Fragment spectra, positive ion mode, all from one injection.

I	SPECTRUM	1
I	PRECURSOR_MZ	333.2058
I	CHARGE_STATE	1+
  79.0549 (367) (C6H7+)
  81.0705 (392) (C6H9+)
  91.0547 (419) (C7H7+)
  93.0704 (461) (C7H9+)
  95.0860 (446) (C7H11+)
  105.0703 (325) (C8H9+)
  107.0495 (215) (C7H7O+)
  107.0859 (407) (C8H11+)
  109.0652 (266) (C7H9O+)
  117.0701 (407) (C9H9+)
  119.0858 (377) (C9H11+)
  129.0701 (254) (C10H9+)
  131.0856 (508) (C10H11+)
  133.1014 (316) (C10H13+)
  135.0806 (303) (C9H11O+)
  137.0964 (210) (C9H13O+)
  143.0856 (346) (C11H11+)
  145.1012 (432) (C11H13+)
  147.0804 (236) (C10H11O+)
  149.0960 (233) (C10H13O+)
  157.1012 (342) (C12H13+)
  159.1168 (344) (C12H15+)
  161.0962 (319) (C11H13O+)
  169.1011 (336) (C13H13+)
  171.1167 (343) (C13H15+)
  183.1170 (353) (C14H15+)
  185.0963 (208) (C13H13O+)
  185.1323 (231) (C14H17+)
  195.1168 (308)
  197.1324 (271) (C15H17+)
  199.1118 (237) (C14H15O+)
  213.1274 (346) (C15H17O+)
  279.1742 (372) (C20H23O+ (3 H2O lost))
  297.1847 (1000) (C20H25O2+ (2 H2O lost))
  315.1950 (623)
  333.2062 (687) (precursor)
Likely formula C20H28O4 ([M+H]+, ion C20H29O4+). (p = 0.72). Observed at 7.0 min.

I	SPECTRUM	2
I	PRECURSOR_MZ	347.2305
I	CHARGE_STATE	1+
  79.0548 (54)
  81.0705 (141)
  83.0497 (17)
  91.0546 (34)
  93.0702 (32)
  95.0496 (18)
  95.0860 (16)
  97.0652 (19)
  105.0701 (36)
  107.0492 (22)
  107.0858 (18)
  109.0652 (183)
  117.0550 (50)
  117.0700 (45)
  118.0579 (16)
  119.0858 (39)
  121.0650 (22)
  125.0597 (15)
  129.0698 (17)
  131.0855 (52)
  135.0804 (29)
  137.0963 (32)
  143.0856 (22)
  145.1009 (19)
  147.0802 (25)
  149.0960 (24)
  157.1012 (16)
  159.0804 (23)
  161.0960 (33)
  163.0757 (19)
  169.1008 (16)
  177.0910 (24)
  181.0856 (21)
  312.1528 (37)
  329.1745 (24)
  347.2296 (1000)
By mass alone: 149.0960 C10H13O+, 143.0856 C11H11+, 137.0963 C9H13O+, 135.0804 C9H11O+, 131.0855 C10H11+, 129.0698 C10H9+, 125.0597 C7H9O2+, 121.0650 C8H9O+, 119.0858 C9H11+, 117.0700 C9H9+, 117.0550 C5H9O3+, 109.0652 C7H9O+, 107.0858 C8H11+, 107.0492 C7H7O+, 105.0701 C8H9+, 97.0652 C6H9O+, 95.0860 C7H11+, 95.0496 C6H7O+, 93.0702 C7H9+, 91.0546 C7H7+, 83.0497 C5H7O+, 81.0705 C6H9+, 79.0548 C6H7+. No formula scored well. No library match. Observed at 7.0 min.

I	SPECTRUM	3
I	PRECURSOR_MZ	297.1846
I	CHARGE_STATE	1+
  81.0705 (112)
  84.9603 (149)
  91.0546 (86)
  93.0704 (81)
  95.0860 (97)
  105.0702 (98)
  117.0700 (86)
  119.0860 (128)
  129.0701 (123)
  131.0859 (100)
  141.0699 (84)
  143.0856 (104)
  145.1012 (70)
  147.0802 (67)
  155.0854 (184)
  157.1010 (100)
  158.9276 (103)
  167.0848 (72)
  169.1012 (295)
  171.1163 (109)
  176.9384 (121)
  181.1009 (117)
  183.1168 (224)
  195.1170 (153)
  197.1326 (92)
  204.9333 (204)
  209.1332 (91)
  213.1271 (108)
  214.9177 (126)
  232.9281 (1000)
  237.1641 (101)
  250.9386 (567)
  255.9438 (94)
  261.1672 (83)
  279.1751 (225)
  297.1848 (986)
Ion formula probably C20H25O2+. Observed at 7.0 min.

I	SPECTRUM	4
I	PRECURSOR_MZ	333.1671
  79.0548 (67) (C6H7+)
  81.0704 (93) (C6H9+)
  91.0547 (85) (C7H7+)
  93.0703 (93) (C7H9+)
  95.0860 (75) (C7H11+)
  105.0702 (61) (C8H9+)
  107.0495 (41) (C7H7O+)
  107.0859 (69) (C8H11+)
  109.0650 (46) (C7H9O+)
  117.0701 (85) (C9H9+)
  119.0857 (71) (C9H11+)
  121.1013 (43) (C9H13+)
  129.0700 (49) (C10H9+)
  131.0856 (107) (C10H11+)
  133.1012 (66) (C10H13+)
  135.0806 (55) (C9H11O+)
  143.0855 (64) (C11H11+)
  145.1011 (78) (C11H13+)
  147.0804 (48) (C10H11O+)
  149.0961 (48) (C10H13O+)
  155.0855 (41) (C12H11+)
  157.1012 (69) (C12H13+)
  159.1167 (69) (C12H15+)
  161.0960 (50) (C11H13O+)
  169.1010 (65) (C13H13+)
  171.1166 (62) (C13H15+)
  183.1168 (67) (C14H15+)
  185.1322 (41) (C14H17+)
  187.1117 (41) (C13H15O+)
  195.1168 (55) (C15H15+)
  197.1324 (50) (C15H17+)
  213.1274 (70) (C15H17O+)
  279.1742 (71)
  297.1847 (176)
  315.1951 (107)
  333.1675 (1000) (precursor)
Composition C17H26NaO5+; not identified further. Another ion of the same compound would help confirm this. (p = 0.98). Observed at 7.0 min.

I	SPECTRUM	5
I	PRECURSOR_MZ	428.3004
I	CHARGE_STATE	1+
  79.0549 (227) (C6H7+)
  81.0706 (230) (C6H9+)
  91.0548 (296) (C7H7+)
  93.0702 (251) (C7H9+)
  95.0496 (142) (C6H7O+)
  95.0861 (275) (C7H11+)
  107.0858 (272) (C8H11+)
  109.0652 (392) (C7H9O+)
  109.1015 (193) (C8H13+)
  117.0702 (379) (C9H9+)
  119.0859 (301) (C9H11+)
  121.0650 (149) (C8H9O+)
  123.0808 (214) (C8H11O+)
  127.0753 (166) (C7H11O2+)
  129.0700 (249) (C10H9+)
  131.0857 (326) (C10H11+)
  133.1013 (214) (C10H13+)
  135.0809 (264) (C9H11O+)
  137.0962 (1000) (C9H13O+)
  143.0855 (174) (C11H11+)
  145.1011 (180) (C11H13+)
  147.0802 (225) (C10H11O+)
  149.0963 (194) (C10H13O+)
  157.1008 (207) (C12H13+)
  161.0958 (415) (C11H13O+)
  169.1022 (127) (C13H13+)
  175.1122 (161) (C12H15O+)
  183.1165 (172) (C14H15+)
  195.1180 (179) (C15H15+)
  213.1275 (136) (C15H17O+)
  243.1377 (126)
  279.1758 (146)
  289.1798 (139)
  297.1849 (261) (C20H25O2+)
  315.1957 (401) (C20H27O3+)
  392.2108 (212)
Likely formula C23H38O6 ([M+NH4]+, ion C23H42NO6+). (p = 0.84). Observed at 7.0 min.

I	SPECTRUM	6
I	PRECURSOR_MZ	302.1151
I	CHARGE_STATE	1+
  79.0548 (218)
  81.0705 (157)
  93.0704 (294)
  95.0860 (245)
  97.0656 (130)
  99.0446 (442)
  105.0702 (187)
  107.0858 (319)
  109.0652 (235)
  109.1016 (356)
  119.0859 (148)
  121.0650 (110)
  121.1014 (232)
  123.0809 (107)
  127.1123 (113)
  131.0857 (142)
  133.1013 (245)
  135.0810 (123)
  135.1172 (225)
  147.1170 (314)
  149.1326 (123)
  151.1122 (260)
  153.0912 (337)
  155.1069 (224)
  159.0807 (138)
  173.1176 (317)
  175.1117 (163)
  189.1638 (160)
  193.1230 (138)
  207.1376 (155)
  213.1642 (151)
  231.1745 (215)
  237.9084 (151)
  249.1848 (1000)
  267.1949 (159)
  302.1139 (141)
By mass alone: 173.1176 C9H17O3+, 155.1069 C9H15O2+, 151.1122 C10H15O+, 149.1326 C11H17+, 147.1170 C11H15+, 135.1172 C10H15+, 135.0810 C9H11O+, 133.1013 C10H13+, 131.0857 C10H11+, 127.1123 C8H15O+, 123.0809 C8H11O+, 121.1014 C9H13+, 121.0650 C8H9O+, 119.0859 C9H11+, 109.1016 C8H13+, 109.0652 C7H9O+, 107.0858 C8H11+, 105.0702 C8H9+, 99.0446 C5H7O2+, 95.0860 C7H11+, 93.0704 C7H9+, 81.0705 C6H9+, 79.0548 C6H7+. No formula scored well. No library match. Observed at 7.2 min.

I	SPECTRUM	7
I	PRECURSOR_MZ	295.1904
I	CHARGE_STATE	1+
  79.0548 (290) (C6H7+)
  81.0705 (374) (C6H9+)
  83.0498 (352) (C5H7O+)
  91.0547 (420) (C7H7+)
  93.0704 (406) (C7H9+)
  95.0860 (615) (C7H11+)
  97.0653 (258) (C6H9O+)
  107.0860 (412) (C8H11+)
  109.0652 (252) (C7H9O+)
  109.1017 (236) (C8H13+)
  111.0443 (575) (C6H7O2+)
  115.0757 (358) (C6H11O2+)
  117.0702 (320) (C9H9+)
  119.0858 (637) (C9H11+)
  121.1016 (307) (C9H13+)
  123.0806 (321) (C8H11O+)
  129.0551 (253) (C6H9O3+)
  131.0856 (646) (C10H11+)
  133.1013 (417) (C10H13+)
  135.0806 (410) (C9H11O+)
  143.0856 (292) (C11H11+)
  145.1013 (266) (C11H13+)
  147.0805 (400) (C10H11O+)
  149.0962 (255) (C10H13O+)
  157.1012 (440) (C12H13+)
  161.0968 (332) (C11H13O+)
  163.0753 (364) (C10H11O2+)
  165.0911 (387) (C10H13O2+)
  173.1326 (396) (C13H17+)
  189.1639 (387) (C14H21+)
  191.1431 (622) (C13H19O+)
  199.1483 (729) (C15H19+ (C2H8O4 lost))
  217.1587 (1000) (C15H21O+ (C2H6O3 lost))
  219.1380 (255) (C14H19O2+ (C3H8O2 lost))
  245.1535 (653) (C16H21O2+ (CH6O2 lost))
  263.1644 (393) (C16H23O3+ (CH4O lost))
Ion formula probably C17H27O4+. The call may need more than this one scan. (p = 0.59). Observed at 7.4 min.

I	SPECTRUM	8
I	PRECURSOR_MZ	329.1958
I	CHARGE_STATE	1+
  79.0549 (56) (C6H7+)
  81.0705 (84) (C6H9+)
  91.0548 (44) (C7H7+)
  93.0705 (51) (C7H9+)
  95.0861 (45) (C7H11+)
  97.0653 (1000) (C6H9O+)
  105.0703 (304) (C8H9+)
  107.0495 (91) (C7H7O+)
  109.0652 (80) (C7H9O+)
  119.0858 (60) (C9H11+)
  121.0651 (61) (C8H9O+)
  123.0807 (164) (C8H11O+)
  129.0913 (59) (C7H13O2+)
  133.0650 (70) (C9H9O+)
  135.0805 (42) (C9H11O+)
  137.0963 (32)
  147.0804 (77) (C10H11O+)
  151.0755 (396) (C9H11O2+)
  165.0912 (73) (C10H13O2+)
  183.1019 (110) (C10H15O3+)
  215.1431 (63) (C15H19O+)
  233.1537 (44) (C15H21O2+ (C2H8O4 lost))
  243.1380 (61) (C16H19O2+ (CH10O4 lost))
  261.1487 (87) (C16H21O3+ (CH8O3 lost))
  279.1586 (38)
  293.1367 (40)
  311.1899 (41)
Likely formula C17H28O6 ([M+H]+, ion C17H29O6+). (p = 0.84). Observed at 7.5 min.

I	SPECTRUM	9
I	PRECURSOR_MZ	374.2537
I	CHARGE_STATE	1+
  81.0705 (38)
  93.0706 (72) (C7H9+)
  95.0860 (67) (C7H11+)
  97.0653 (1000) (C6H9O+)
  105.0703 (302) (C8H9+)
  107.0496 (67) (C7H7O+)
  109.0652 (43) (C7H9O+)
  111.0807 (55) (C7H11O+)
  113.0603 (40)
  119.0858 (52) (C9H11+)
  121.0655 (76) (C8H9O+)
  123.0808 (189) (C8H11O+)
  129.0912 (119) (C7H13O2+)
  133.0649 (109) (C9H9O+)
  135.0805 (36)
  137.0962 (64) (C9H13O+)
  139.0759 (37)
  147.0810 (77) (C10H11O+)
  149.0962 (43) (C10H13O+)
  151.0754 (471) (C9H11O2+)
  153.0909 (64) (C9H13O2+)
  165.0915 (112) (C10H13O2+)
  169.0860 (40)
  179.1062 (41) (C11H15O2+)
  183.1016 (272) (C10H15O3+)
  215.1433 (92)
  233.1537 (58)
  243.1387 (102) (C16H19O2+)
  261.1488 (181) (C16H21O3+)
  275.1642 (63) (C17H23O3+ (C2H13NO3 lost))
  279.1590 (134) (C16H23O4+ (C3H13NO2 lost))
  293.1755 (90) (C17H25O4+ (C2H11NO2 lost))
  297.1703 (114) (C16H25O5+ (C3H11NO lost))
  311.1854 (552) (C17H27O5+ (C2H9NO lost))
  329.1962 (38)
  333.1671 (56)
Likely formula C19H32O6 ([M+NH4]+, ion C19H36NO6+). (p = 0.84). Observed at 7.5 min.

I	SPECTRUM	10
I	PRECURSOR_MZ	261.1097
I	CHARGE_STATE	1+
  79.0548 (36) (C6H7+)
  81.0706 (49) (C6H9+)
  83.0497 (23) (C5H7O+)
  91.0548 (39) (C7H7+)
  93.0704 (39) (C7H9+)
  95.0858 (24) (C7H11+)
  97.0652 (64) (C6H9O+)
  105.0703 (50) (C8H9+)
  107.0497 (24) (C7H7O+)
  107.0861 (23) (C8H11+)
  109.0650 (34) (C7H9O+)
  117.0701 (121) (C9H9+)
  119.0859 (66) (C9H11+)
  129.0701 (33) (C10H9+)
  131.0860 (64) (C10H11+)
  133.0643 (24) (C9H9O+)
  133.1013 (37) (C10H13+)
  135.0807 (30) (C9H11O+)
  143.0859 (23) (C11H11+)
  145.1014 (33) (C11H13+)
  147.0802 (41) (C10H11O+)
  157.1019 (22) (C12H13+)
  159.0801 (25) (C11H11O+)
  159.1171 (22) (C12H15+)
  183.1169 (36)
  187.1118 (25) (C13H15O+ (H3NaO3 lost))
  187.1486 (24)
  197.0490 (36)
  197.1325 (40)
  215.1435 (38)
  216.1390 (34)
  217.1216 (23)
  225.1267 (23)
  243.1385 (55)
  243.1755 (22)
  261.1098 (1000) (precursor)
Ion formula probably C13H18NaO4+. (p = 0.58). Observed at 7.6 min.

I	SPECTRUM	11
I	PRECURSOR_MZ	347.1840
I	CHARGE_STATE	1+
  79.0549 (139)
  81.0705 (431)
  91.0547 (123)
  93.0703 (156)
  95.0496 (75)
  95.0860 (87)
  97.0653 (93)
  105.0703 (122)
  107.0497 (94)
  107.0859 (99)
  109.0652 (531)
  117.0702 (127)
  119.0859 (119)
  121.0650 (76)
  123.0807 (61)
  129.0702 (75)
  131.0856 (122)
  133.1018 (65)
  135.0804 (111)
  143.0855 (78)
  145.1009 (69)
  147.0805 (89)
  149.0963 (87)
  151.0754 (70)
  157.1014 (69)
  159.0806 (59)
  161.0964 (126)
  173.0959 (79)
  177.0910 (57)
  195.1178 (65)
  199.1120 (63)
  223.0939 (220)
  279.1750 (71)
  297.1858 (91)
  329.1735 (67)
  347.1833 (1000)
Precursor loses H2O to 329.1735. By mass alone: 173.0959 C12H13O+, 157.1014 C12H13+, 149.0963 C10H13O+, 143.0855 C11H11+, 135.0804 C9H11O+, 133.1018 C10H13+, 131.0856 C10H11+, 129.0702 C10H9+, 123.0807 C8H11O+, 121.0650 C8H9O+, 119.0859 C9H11+, 117.0702 C9H9+, 109.0652 C7H9O+, 107.0859 C8H11+, 107.0497 C7H7O+, 105.0703 C8H9+, 97.0653 C6H9O+, 95.0860 C7H11+, 95.0496 C6H7O+, 93.0703 C7H9+, 91.0547 C7H7+, 81.0705 C6H9+. Tentative formulas, best first: C18H28NaO5+, score 0.15. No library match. Observed at 7.6 min.

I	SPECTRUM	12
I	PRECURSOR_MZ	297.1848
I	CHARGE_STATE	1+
  79.0549 (74) (C6H7+)
  81.0704 (95) (C6H9+)
  84.9603 (78)
  91.0547 (72) (C7H7+)
  93.0703 (90) (C7H9+)
  95.0860 (86) (C7H11+)
  105.0703 (69) (C8H9+)
  119.0857 (93) (C9H11+)
  129.0702 (116) (C10H9+)
  131.0859 (102) (C10H11+)
  141.0699 (89) (C11H9+)
  143.0856 (113) (C11H11+)
  145.1014 (71) (C11H13+)
  155.0858 (147) (C12H11+)
  157.1013 (103) (C12H13+)
  167.0853 (81) (C13H11+)
  169.1012 (243) (C13H13+)
  171.1166 (76) (C13H15+)
  176.9386 (68)
  181.1013 (112) (C14H13+)
  183.1167 (243) (C14H15+)
  195.1169 (167) (C15H15+)
  197.1324 (109) (C15H17+)
  204.9331 (145)
  209.1327 (75) (C16H17+ (C4H8O2 lost))
  213.1275 (130) (C15H17O+ (C5H8O lost))
  214.9176 (74)
  225.1279 (82) (C16H17O+ (C4H8O lost))
  232.9282 (671)
  235.1483 (83) (C18H19+ (C2H6O2 lost))
  237.1642 (88) (C18H21+ (C2H4O2 lost))
  250.9387 (363)
  251.1798 (99) (C19H23+ (CH2O2 lost))
  261.1646 (120) (C20H21+ (2 H2O lost))
  279.1747 (256) (C20H23O+ (H2O lost))
  297.1849 (1000) (precursor)
Ion formula probably C20H25O2+. (p = 0.87). Observed at 7.6 min.

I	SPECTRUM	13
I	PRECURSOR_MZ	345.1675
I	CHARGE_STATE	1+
  79.0549 (62) (C6H7+)
  81.0705 (275) (C6H9+)
  83.0499 (24) (C5H7O+)
  91.0547 (30) (C7H7+)
  93.0703 (28) (C7H9+)
  95.0497 (31) (C6H7O+)
  95.0860 (25) (C7H11+)
  97.0653 (28) (C6H9O+)
  105.0702 (34) (C8H9+)
  107.0495 (43) (C7H7O+)
  107.0859 (27) (C8H11+)
  109.0652 (353) (C7H9O+)
  113.0603 (25) (C6H9O2+)
  117.0704 (22) (C9H9+)
  119.0858 (29) (C9H11+)
  121.0647 (23) (C8H9O+)
  123.0431 (24)
  123.0807 (31) (C8H11O+)
  125.0599 (21) (C7H9O2+)
  133.1014 (22) (C10H13+)
  135.0806 (30) (C9H11O+)
  137.0581 (18) (C6H10NaO2+)
  143.0856 (18) (C11H11+)
  147.0806 (23) (C10H11O+)
  149.0959 (22) (C10H13O+)
  151.0751 (24) (C9H11O2+)
  157.1011 (18) (C12H13+)
  161.0960 (67) (C11H13O+)
  173.0963 (18) (C12H13O+)
  175.0754 (20) (C11H11O2+)
  185.0965 (19) (C13H13O+)
  191.1073 (18) (C12H15O2+)
  281.1550 (17)
  313.1833 (18)
  327.1590 (41)
  345.1674 (1000) (precursor)
Ion formula probably C18H26NaO5+. (p = 0.67). Observed at 7.7 min.

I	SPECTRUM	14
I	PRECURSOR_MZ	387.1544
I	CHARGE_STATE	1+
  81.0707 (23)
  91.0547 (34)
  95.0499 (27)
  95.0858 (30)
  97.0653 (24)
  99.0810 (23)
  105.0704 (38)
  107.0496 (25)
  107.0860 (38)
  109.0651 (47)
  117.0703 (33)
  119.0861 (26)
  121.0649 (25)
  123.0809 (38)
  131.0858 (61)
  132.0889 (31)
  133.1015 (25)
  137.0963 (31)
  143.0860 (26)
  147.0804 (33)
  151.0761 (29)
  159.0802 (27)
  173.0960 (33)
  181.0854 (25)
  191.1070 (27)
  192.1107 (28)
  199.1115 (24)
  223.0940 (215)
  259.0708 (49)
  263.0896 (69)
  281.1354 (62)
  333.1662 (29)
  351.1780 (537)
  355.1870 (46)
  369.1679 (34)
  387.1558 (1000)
Precursor loses HCl to 351.1780. By mass alone: 173.0960 C12H13O+, 151.0761 C9H11O2+, 147.0804 C10H11O+, 137.0963 C9H13O+, 131.0858 C10H11+, 123.0809 C8H11O+, 117.0703 C9H9+, 109.0651 C7H9O+, 107.0860 C8H11+, 105.0704 C8H9+, 95.0858 C7H11+, 91.0547 C7H7+. No formula scored well. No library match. Observed at 7.7 min.

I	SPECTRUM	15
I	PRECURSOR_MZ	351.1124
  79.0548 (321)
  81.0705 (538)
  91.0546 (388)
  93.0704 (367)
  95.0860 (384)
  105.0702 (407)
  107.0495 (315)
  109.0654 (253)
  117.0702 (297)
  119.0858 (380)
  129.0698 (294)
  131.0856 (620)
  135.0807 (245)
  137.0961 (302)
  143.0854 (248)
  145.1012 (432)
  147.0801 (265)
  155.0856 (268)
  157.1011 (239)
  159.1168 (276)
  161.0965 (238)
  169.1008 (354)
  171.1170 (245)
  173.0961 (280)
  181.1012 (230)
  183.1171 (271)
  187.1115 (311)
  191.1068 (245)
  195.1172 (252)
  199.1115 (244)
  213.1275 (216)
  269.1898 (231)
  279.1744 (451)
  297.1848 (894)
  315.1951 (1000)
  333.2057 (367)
By mass alone: 173.0961 C12H13O+, 171.1170 C13H15+, 159.1168 C12H15+, 157.1011 C12H13+, 155.0856 C12H11+, 145.1012 C11H13+, 143.0854 C11H11+, 137.0961 C9H13O+, 135.0807 C9H11O+, 131.0856 C10H11+, 129.0698 C10H9+, 119.0858 C9H11+, 117.0702 C9H9+, 109.0654 C7H9O+, 107.0495 C7H7O+, 105.0702 C8H9+, 95.0860 C7H11+, 93.0704 C7H9+, 91.0546 C7H7+, 81.0705 C6H9+, 79.0548 C6H7+. No formula scored well. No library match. Observed at 7.7 min.

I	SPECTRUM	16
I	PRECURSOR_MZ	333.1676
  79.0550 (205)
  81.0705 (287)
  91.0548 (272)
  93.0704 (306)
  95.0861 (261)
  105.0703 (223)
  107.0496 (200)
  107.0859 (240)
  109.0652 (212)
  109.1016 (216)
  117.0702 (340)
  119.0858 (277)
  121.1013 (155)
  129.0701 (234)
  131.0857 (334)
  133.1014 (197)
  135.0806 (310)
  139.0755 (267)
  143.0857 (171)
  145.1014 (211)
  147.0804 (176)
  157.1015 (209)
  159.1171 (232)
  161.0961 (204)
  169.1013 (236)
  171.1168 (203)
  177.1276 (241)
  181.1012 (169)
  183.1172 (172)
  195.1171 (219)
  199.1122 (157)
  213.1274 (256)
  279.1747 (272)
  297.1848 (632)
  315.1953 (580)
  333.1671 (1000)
By mass alone: 171.1168 C13H15+, 169.1013 C13H13+, 159.1171 C12H15+, 157.1015 C12H13+, 145.1014 C11H13+, 143.0857 C11H11+, 135.0806 C9H11O+, 133.1014 C10H13+, 131.0857 C10H11+, 129.0701 C10H9+, 121.1013 C9H13+, 119.0858 C9H11+, 117.0702 C9H9+, 109.1016 C8H13+, 109.0652 C7H9O+, 107.0859 C8H11+, 107.0496 C7H7O+, 105.0703 C8H9+, 95.0861 C7H11+, 93.0704 C7H9+, 91.0548 C7H7+, 81.0705 C6H9+. No formula scored well. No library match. Observed at 7.9 min.

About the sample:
Organism: Pseudo-nitzschia australis
MS platform: Q Exactive
Preparation in this study: Cells extracted with 20% MeOH; supernatants enriched and desalted by PPL solid phase extraction. Q Exactive, top5 DDA MS/MS, positive mode.
Run details: method: Q Exactive, positive mode, top5 DDA; material: cell extract; extract: 20% methanol
Project: Pseudonitzschia Cell Extracts 191228
